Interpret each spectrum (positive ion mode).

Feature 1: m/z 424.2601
[[99.031, 6.6] [131.049, 6.6](C9H7O+) [132.054, 7.0] [149.068, 5.8] [167.070, 5.3](C9H11O3+) [180.102, 100.0](C10H14NO2+) [181.098, 7.0](C9H13N2O2+) [188.107, 20.6](C12H14NO+) [232.074, 5.6] [276.202, 6.0] [300.129, 14.0] [302.993, 5.8] [303.170, 68.1](C17H23N2O3+) [304.162, 6.8] [307.198, 8.0] [331.212, 7.1] [343.303, 5.6] [387.216, 6.8] [389.741, 5.8] [422.178, 7.1] [422.212, 17.8] [424.265, 34.2]]
ID: Ion formula probably C25H34N3O3+. tR 3.2 min.

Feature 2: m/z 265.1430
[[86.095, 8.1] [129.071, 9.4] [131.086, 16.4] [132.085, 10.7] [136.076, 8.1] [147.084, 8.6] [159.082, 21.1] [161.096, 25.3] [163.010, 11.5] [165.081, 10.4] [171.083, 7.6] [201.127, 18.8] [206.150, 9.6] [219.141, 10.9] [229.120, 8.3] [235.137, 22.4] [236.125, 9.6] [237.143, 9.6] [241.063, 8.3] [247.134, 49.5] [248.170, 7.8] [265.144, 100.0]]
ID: Precursor loses CH2O2 + H2O to 201.127. Small ions: 131.086 C10H11+, 129.071 C10H9+. Formula: undetermined. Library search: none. tR 3.4 min.

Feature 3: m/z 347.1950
[[144.082, 5.1](C10H10N+) [146.143, 3.0] [148.075, 3.1] [162.095, 5.0] [181.102, 7.4](C14H13+) [196.109, 3.3] [204.102, 36.1](C12H14NO2+) [205.106, 3.7] [206.112, 3.8] [222.113, 100.0](C12H16NO3+) [223.116, 28.5] [224.125, 11.3] [271.069, 3.2] [301.115, 3.7] [329.175, 5.3]]
ID: Ion C19H27N2O4+, likely [M+H]+ of C19H26N2O4; structure open. A better scan would help confirm this. tR 3.5 min.

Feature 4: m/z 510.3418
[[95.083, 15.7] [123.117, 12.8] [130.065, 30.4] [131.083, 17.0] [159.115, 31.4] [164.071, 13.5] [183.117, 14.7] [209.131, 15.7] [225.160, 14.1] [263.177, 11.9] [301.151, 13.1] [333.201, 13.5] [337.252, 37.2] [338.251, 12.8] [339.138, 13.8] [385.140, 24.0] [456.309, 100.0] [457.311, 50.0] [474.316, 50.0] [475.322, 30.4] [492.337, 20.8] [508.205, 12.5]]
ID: Ion formula probably C28H48NO7+. tR 3.6 min.

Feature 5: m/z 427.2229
[[131.049, 83.6](C9H7O+) [132.051, 3.3] [137.059, 17.1](C8H9O2+) [179.071, 5.2](C10H11O3+) [180.106, 3.9] [202.123, 4.2](C13H16NO+) [208.100, 4.1] [214.120, 9.6] [231.147, 12.8] [237.159, 5.0](C13H21N2O2+) [250.147, 5.4] [262.141, 3.3] [267.173, 6.5](C19H23O+) [279.172, 6.7] [304.176, 3.7] [305.148, 3.9] [323.090, 5.6] [324.097, 3.5] [409.212, 100.0](C24H29N2O4+ (H2O lost)) [410.216, 12.2] [411.214, 4.0] [427.221, 39.5](precursor)]
ID: Ion C24H31N2O5+, likely [M+H]+ of C24H30N2O5; structure open. tR 3.6 min.

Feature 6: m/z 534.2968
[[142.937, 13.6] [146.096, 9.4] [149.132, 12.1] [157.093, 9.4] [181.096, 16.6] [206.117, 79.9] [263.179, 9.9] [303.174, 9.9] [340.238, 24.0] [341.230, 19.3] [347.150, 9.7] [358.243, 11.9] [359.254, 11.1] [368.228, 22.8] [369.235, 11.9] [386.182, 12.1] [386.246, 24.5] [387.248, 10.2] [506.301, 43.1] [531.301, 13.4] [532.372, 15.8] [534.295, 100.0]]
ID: Precursor loses CO to 506.301. Small ions: 149.132 C11H17+, 146.096 C10H12N+. Formula: undetermined. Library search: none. tR 3.9 min.

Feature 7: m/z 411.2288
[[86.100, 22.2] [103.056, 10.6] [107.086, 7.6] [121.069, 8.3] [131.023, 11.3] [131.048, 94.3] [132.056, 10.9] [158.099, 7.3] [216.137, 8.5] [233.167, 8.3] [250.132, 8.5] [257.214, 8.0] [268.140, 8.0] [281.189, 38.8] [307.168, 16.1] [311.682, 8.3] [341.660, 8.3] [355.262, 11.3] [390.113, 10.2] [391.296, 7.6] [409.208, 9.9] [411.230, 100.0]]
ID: Small ions: 107.086 C8H11+. Formula: undetermined. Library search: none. tR 4.0 min.

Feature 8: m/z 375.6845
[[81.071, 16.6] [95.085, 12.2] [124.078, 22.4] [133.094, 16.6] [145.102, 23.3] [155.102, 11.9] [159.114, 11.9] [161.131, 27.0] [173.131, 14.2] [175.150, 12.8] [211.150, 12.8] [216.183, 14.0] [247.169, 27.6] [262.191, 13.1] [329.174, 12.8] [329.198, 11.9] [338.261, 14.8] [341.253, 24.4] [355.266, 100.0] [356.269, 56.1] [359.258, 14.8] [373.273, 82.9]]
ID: Small ions: 145.102 C11H13+, 95.085 C7H11+. Formula: undetermined. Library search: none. tR 4.2 min.

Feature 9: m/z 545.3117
[[124.078, 10.2] [134.095, 17.2] [147.047, 11.7] [180.102, 79.6](C10H14NO2+) [181.106, 15.7] [255.152, 44.5] [256.155, 7.0] [257.160, 5.6](C11H21N4O3+) [269.119, 6.5] [297.163, 23.6](C23H21+) [298.165, 27.3](C13H22N4O4+•) [299.163, 10.3](C19H23O3+) [301.153, 9.9](C17H21N2O3+) [303.170, 100.0](C17H23N2O3+) [304.170, 41.6] [381.314, 6.2] [420.193, 7.3] [420.237, 25.3] [421.232, 10.6] [422.245, 17.6] [512.249, 6.1] [545.318, 22.4](precursor)]
ID: Ion formula probably C32H41N4O4+. A better scan would help confirm this. tR 4.6 min.

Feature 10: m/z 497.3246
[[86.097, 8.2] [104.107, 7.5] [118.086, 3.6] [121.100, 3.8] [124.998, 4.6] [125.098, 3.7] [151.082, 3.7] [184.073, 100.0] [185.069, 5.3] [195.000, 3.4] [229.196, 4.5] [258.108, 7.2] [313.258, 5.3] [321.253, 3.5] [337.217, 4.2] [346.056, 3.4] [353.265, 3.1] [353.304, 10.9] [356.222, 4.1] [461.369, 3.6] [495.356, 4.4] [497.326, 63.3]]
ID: Small ions: 104.107 C5H14NO+, 86.097 C5H12N+. Formula: undetermined. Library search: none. tR 6.0 min.

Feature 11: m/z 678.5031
[[95.078, 6.7] [140.068, 6.0] [166.161, 5.8] [169.102, 5.8](C13H13+) [184.072, 29.5](C9H12O4+•) [239.238, 5.8](C16H31O+) [268.264, 8.2](C17H34NO+) [294.222, 5.4](C21H28N+) [296.031, 6.5] [331.176, 6.5] [341.231, 5.6](C19H33O5+) [384.257, 6.0] [398.932, 5.4] [532.442, 7.5] [536.539, 9.0](C35H70NO2+) [537.490, 100.0](C34H65O4+) [538.519, 54.6](C34H68NO3+) [538.645, 5.8] [539.519, 32.5] [599.245, 6.0] [619.364, 10.7] [671.879, 5.4]]
ID: Ion formula probably C36H73NO8P+. A better scan would help confirm this. tR 6.7 min.

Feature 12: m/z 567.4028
[[105.068, 5.2] [119.084, 8.2] [127.033, 5.0] [135.115, 9.9] [145.049, 6.6](C6H9O4+) [163.147, 7.0](C12H19+) [173.136, 8.5] [175.153, 5.7] [189.165, 8.9] [201.164, 20.3](C15H21+) [203.178, 11.5](C15H23+) [219.177, 5.7] [226.949, 5.2] [256.222, 6.4] [269.222, 6.1] [295.244, 8.0] [423.363, 100.0](C30H47O+) [424.369, 18.4] [427.376, 5.2] [564.396, 5.7] [565.285, 7.1] [565.366, 13.0]]
ID: Ion formula probably C36H55O5+. Class: Prenol lipids. tR 7.0 min.

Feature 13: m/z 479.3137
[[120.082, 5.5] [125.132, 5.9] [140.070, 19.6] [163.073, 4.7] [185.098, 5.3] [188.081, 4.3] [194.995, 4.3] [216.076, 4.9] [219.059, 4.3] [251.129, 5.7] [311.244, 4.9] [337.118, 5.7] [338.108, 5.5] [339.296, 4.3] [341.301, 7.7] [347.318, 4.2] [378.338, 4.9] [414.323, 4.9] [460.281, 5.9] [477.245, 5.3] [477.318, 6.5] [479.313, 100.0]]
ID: Small ions: 125.132 C9H17+, 120.082 C8H10N+. Possible markers: 120.082 (phenylalanine immonium). Formula: undetermined. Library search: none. tR 7.5 min.

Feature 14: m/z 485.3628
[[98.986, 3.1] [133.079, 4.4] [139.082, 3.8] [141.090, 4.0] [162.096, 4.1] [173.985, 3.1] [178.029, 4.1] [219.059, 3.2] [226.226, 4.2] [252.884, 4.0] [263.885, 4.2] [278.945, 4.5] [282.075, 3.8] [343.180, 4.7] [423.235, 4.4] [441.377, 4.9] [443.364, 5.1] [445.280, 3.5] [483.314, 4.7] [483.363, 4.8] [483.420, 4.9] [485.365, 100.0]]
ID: Ion formula probably C31H49O4+. tR 8.4 min.

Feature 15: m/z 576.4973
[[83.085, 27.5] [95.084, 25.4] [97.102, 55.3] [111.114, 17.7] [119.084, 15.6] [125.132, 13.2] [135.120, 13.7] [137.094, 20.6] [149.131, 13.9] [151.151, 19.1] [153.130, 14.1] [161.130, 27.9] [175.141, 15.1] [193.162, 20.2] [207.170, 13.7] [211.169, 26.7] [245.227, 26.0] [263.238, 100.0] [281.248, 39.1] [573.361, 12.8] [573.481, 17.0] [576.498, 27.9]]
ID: Ion formula probably C36H66NO4+. tR 8.8 min.

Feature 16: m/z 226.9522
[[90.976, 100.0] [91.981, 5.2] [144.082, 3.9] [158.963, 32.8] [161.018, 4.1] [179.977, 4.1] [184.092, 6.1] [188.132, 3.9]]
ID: Reads as inorganic or metal-containing ion. tR 10.5 min.

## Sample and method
Source: Homo sapiens
Mass spectrometer: impact
Run details: clinical group: healthy; method: C18 reverse phase, ESI positive, Maxis Impact HD; material: feces; time: day 2; extract: ethanol-water (9:1)
Data set: Malawi Legume Study
Tags: Stool, metabolomics
Accession: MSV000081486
